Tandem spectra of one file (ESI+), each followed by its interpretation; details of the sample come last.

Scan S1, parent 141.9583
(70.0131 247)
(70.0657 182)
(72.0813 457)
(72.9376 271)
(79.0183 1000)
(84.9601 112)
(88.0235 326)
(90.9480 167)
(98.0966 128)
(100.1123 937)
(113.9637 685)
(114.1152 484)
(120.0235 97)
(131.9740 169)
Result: Probably not a sample metabolite as such: iron adduct ion, FeC3H4NO2+. A better scan would help confirm this. tR 297 s.

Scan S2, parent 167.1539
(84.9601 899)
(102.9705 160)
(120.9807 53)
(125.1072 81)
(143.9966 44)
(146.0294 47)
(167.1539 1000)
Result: Best ion formula, uncertain: C10H19N2+. This spectrum alone may not be enough to confirm it. Much of the strong signal is not assigned to this ion. tR 292 s.

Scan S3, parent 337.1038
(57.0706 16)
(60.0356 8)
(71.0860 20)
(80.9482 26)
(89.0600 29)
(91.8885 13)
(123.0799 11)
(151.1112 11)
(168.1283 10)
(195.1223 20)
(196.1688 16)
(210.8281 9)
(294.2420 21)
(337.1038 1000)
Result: Best ion formula, uncertain: C18H18NaO5+. A better scan would help confirm this. tR 302 s.

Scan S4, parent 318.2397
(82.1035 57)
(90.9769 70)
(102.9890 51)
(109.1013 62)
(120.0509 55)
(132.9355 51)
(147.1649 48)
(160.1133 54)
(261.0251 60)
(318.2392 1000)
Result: The ion is C18H33NNaO2+. This ion alone may not settle the call. tR 297 s.

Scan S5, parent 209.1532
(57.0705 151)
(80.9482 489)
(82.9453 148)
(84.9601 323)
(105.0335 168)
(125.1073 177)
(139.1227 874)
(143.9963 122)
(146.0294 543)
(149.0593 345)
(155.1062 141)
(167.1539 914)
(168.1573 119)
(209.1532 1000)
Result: Best ion formula, uncertain: C13H21O2+. A better scan would help confirm this. Much of the strong signal is not assigned to this ion. tR 297 s.

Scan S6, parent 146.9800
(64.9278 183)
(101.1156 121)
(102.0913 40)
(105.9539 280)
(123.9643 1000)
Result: Likely inorganic or metal-containing ion. tR 291 s.

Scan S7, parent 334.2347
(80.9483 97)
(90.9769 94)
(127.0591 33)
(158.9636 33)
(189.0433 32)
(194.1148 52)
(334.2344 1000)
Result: The ion is C18H33NNaO3+. This ion alone may not settle the call. tR 294 s.

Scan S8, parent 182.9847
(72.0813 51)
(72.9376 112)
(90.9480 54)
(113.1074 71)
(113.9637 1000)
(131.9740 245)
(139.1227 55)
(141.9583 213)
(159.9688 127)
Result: Likely inorganic or metal-containing ion. tR 298 s.

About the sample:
MS platform: Q Exactive
Study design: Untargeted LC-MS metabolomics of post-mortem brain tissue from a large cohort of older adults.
Run type: blank
Study: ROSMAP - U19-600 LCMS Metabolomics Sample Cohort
Keywords: brain
Repository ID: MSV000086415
